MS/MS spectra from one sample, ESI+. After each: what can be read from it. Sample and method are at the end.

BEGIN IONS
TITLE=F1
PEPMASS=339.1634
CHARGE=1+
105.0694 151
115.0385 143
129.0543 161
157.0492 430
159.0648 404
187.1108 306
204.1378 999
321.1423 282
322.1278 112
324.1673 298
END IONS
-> Best ion formula, uncertain: C15H23N4O5+. The call may need more than this one scan. Estimated probability 0.56. RT = 4.2 min.
Structure candidates for C15H22N4O5 [M+H]+, most likely first: CC(C)CC(NC(=O)C1OC1C(=O)O)C(=O)NCCc1cnc[nH]1 (in silico): 11%; none of these: 89%
Peak formulas, by exact mass: 105.0694 C8H9+; 115.0385 C5H7O3+; 129.0543 C6H9O3+; 157.0492 C7H9O4+; 159.0648 C7H11O4+; 187.1108 C13H15O+; 204.1378 C13H18NO+

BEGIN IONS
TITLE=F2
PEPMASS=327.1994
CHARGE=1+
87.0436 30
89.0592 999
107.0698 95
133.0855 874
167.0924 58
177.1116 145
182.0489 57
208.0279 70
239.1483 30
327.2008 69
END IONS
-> Likely heptaethylene glycol, OCCOCCOCCOCCOCCOCCOCCO (C14H30O8, [M+H]+). Estimated probability 0.85. RT = 4.1 min.
Structure candidates for C14H30O8 [M+H]+, most likely first: heptaethylene glycol, OCCOCCOCCOCCOCCOCCOCCO: 85%; none of these: 15%
Peak formulas, by exact mass: 89.0592 C4H9O2+ (*CCOCCO); 107.0698 C4H11O3+ (*OCCOCCO); 133.0855 C6H13O3+ (*CCOCCOCCO); 177.1116 C8H17O4+ (*CCOCCOCCOCCO); 327.2008 C14H31O8+ (precursor)

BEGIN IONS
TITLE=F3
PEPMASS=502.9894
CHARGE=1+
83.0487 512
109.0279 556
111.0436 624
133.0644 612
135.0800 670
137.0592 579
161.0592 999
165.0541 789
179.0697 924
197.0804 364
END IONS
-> Low-mass fragments fit 135.0800 C9H11O+, 111.0436 C6H7O2+, 109.0279 C6H5O2+, 83.0487 C5H7O+. No confident formula. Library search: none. RT = 4.1 min

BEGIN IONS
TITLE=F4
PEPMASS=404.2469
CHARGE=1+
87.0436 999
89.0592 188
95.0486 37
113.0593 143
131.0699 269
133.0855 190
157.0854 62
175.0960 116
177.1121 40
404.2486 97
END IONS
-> Low-mass fragments fit 157.0854 C8H13O3+, 133.0855 C6H13O3+, 131.0699 C6H11O3+, 113.0593 C6H9O2+, 89.0592 C4H9O2+, 87.0436 C4H7O2+. No confident formula. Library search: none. RT = 4.1 min

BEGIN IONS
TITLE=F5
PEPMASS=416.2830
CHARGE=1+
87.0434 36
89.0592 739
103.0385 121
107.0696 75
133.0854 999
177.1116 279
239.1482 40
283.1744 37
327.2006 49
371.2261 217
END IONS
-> Likely formula C18H38O9 ([M+NH4]+, ion C18H42NO9+). Likely class: Organooxygen compounds. Estimated probability 0.83. RT = 4.2 min.
Structure candidates for C18H38O9 [M+NH4]+, most likely first: 3,6,9,12,15,18,21,24-octaoxahexacosan-1-ol, CCOCCOCCOCCOCCOCCOCCOCCOCCO: 41%; none of these: 59%
Peak formulas, by exact mass: 89.0592 C4H9O2+; 103.0385 C4H7O3+; 107.0696 C4H11O3+; 133.0854 C6H13O3+; 177.1116 C8H17O4+; 327.2006 C14H31O8+; 371.2261 C16H35O9+

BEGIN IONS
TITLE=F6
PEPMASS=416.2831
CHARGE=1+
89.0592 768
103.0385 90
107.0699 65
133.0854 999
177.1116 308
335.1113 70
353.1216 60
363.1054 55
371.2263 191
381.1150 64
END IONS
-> Likely formula C18H38O9 ([M+NH4]+, ion C18H42NO9+). Estimated probability 0.81. RT = 4.0 min.
Structure candidates for C18H38O9 [M+NH4]+, most likely first: 3,6,9,12,15,18,21,24-octaoxahexacosan-1-ol, CCOCCOCCOCCOCCOCCOCCOCCOCCO: 41%; none of these: 59%
Peak formulas, by exact mass: 89.0592 C4H9O2+; 103.0385 C4H7O3+; 107.0699 C4H11O3+; 133.0854 C6H13O3+; 177.1116 C8H17O4+; 371.2263 C16H35O9+

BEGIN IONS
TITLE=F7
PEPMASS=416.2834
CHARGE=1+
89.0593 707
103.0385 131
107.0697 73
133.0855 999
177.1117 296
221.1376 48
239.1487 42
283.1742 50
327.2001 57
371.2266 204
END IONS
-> Likely formula C18H38O9 ([M+NH4]+, ion C18H42NO9+). Likely class: Organooxygen compounds. Estimated probability 0.83. RT = 4.2 min.
Structure candidates for C18H38O9 [M+NH4]+, most likely first: 3,6,9,12,15,18,21,24-octaoxahexacosan-1-ol, CCOCCOCCOCCOCCOCCOCCOCCOCCO: 41%; none of these: 59%
Peak formulas, by exact mass: 89.0593 C4H9O2+; 103.0385 C4H7O3+; 107.0697 C4H11O3+; 133.0855 C6H13O3+; 177.1117 C8H17O4+; 221.1376 C10H21O5+; 239.1487 C10H23O6+; 283.1742 C12H27O7+; 327.2001 C14H31O8+; 371.2266 C16H35O9+

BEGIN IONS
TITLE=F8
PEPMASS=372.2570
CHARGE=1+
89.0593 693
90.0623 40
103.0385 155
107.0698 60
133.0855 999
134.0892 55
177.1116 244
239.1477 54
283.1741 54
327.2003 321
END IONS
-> Likely formula C16H34O8 ([M+NH4]+, ion C16H38NO8+). Likely class: Organooxygen compounds. Estimated probability 0.86. RT = 4.0 min.
Structure candidates for C16H34O8 [M+NH4]+, most likely first: CCOCCOCCOCCOCCOCCOCCOCCO: 30%; CCC(O)COCCOCCOCCOCCOCCOCCO: 5%; none of these: 65%
Peak formulas, by exact mass: 89.0593 C4H9O2+; 103.0385 C4H7O3+; 107.0698 C4H11O3+; 133.0855 C6H13O3+; 177.1116 C8H17O4+; 239.1477 C10H23O6+; 283.1741 C12H27O7+; 327.2003 C14H31O8+

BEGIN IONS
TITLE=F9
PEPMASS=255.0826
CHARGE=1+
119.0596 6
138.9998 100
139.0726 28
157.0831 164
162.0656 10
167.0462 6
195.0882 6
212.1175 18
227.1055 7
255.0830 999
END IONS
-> Likely formula C10H16O6 ([M+Na]+, ion C10H16NaO6+). A better scan would help confirm this. Estimated probability 0.92. RT = 3.9 min.
Peak formulas, by exact mass: 138.9998 C4H4NaO4+; 139.0726 C6H12NaO2+; 157.0831 C6H14NaO3+; 255.0830 C10H16NaO6+ (precursor)

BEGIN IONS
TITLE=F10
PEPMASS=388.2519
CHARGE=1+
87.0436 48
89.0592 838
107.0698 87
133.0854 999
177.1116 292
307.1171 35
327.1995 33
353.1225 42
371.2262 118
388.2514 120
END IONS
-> Likely Octaethylene glycol, OCCOCCOCCOCCOCCOCCOCCOCCO (C16H34O9, [M+NH4]+). Likely class: Organooxygen compounds. Estimated probability 0.88. RT = 3.9 min.
Structure candidates for C16H34O9 [M+NH4]+, most likely first: Octaethylene glycol, OCCOCCOCCOCCOCCOCCOCCOCCO: 88%; none of these: 12%
Peak formulas, by exact mass: 87.0436 C4H7O2+; 89.0592 C4H9O2+ (*CCOCCO); 107.0698 C4H11O3+ (*OCCOCCO); 133.0854 C6H13O3+ (*CCOCCOCCO); 177.1116 C8H17O4+ (*CCOCCOCCOCCO); 371.2262 C16H35O9+; 388.2514 C16H38NO9+ (precursor)

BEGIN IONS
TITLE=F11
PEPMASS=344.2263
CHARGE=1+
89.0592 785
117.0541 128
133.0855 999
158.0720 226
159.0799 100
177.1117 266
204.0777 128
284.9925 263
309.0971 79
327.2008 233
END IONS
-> Likely heptaethylene glycol, OCCOCCOCCOCCOCCOCCOCCO (C14H30O8, [M+NH4]+). Likely class: Organooxygen compounds. Estimated probability 0.88. RT = 4.1 min.
Structure candidates for C14H30O8 [M+NH4]+, most likely first: heptaethylene glycol, OCCOCCOCCOCCOCCOCCOCCO: 88%; none of these: 12%
Peak formulas, by exact mass: 89.0592 C4H9O2+ (*CCOCCO); 117.0541 C5H9O3+; 133.0855 C6H13O3+ (*CCOCCOCCO); 158.0720 C11H10O+•; 159.0799 C11H11O+; 177.1117 C8H17O4+ (*CCOCCOCCOCCO); 327.2008 C14H31O8+

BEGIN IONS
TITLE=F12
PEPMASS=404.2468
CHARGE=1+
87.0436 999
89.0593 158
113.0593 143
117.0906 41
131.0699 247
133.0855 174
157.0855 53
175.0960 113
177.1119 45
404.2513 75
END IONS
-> Low-mass fragments fit 157.0855 C8H13O3+, 133.0855 C6H13O3+, 131.0699 C6H11O3+, 113.0593 C6H9O2+, 89.0593 C4H9O2+, 87.0436 C4H7O2+. No confident formula. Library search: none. RT = 4.1 min

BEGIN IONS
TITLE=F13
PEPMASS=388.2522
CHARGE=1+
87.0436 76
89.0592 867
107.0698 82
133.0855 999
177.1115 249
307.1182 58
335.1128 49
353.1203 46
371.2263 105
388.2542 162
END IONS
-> Likely Octaethylene glycol, OCCOCCOCCOCCOCCOCCOCCOCCO (C16H34O9, [M+NH4]+). Estimated probability 0.87. RT = 3.9 min.
Structure candidates for C16H34O9 [M+NH4]+, most likely first: Octaethylene glycol, OCCOCCOCCOCCOCCOCCOCCOCCO: 87%; none of these: 13%
Peak formulas, by exact mass: 87.0436 C4H7O2+; 89.0592 C4H9O2+ (*CCOCCO); 107.0698 C4H11O3+ (*OCCOCCO); 133.0855 C6H13O3+ (*CCOCCOCCO); 177.1115 C8H17O4+ (*CCOCCOCCOCCO); 371.2263 C16H35O9+; 388.2542 C16H38NO9+ (precursor)

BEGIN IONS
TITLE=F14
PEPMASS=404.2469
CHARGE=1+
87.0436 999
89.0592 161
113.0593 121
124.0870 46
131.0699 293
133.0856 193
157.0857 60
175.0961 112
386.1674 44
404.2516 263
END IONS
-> Low-mass fragments fit 157.0857 C8H13O3+, 133.0856 C6H13O3+, 131.0699 C6H11O3+, 113.0593 C6H9O2+, 89.0592 C4H9O2+, 87.0436 C4H7O2+. No confident formula. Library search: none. RT = 3.9 min

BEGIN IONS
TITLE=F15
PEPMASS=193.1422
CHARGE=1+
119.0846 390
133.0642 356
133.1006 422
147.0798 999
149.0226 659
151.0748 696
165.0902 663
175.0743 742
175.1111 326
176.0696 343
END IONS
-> No confident formula. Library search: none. RT = 4.0 min

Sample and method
Source given for the study: environmental samples
MS platform: LTQ Orbitrap Elite
Extract: solid phase extraction, PPL 200 mg
Material: bulk seawater dissolved organic matter
Dataset: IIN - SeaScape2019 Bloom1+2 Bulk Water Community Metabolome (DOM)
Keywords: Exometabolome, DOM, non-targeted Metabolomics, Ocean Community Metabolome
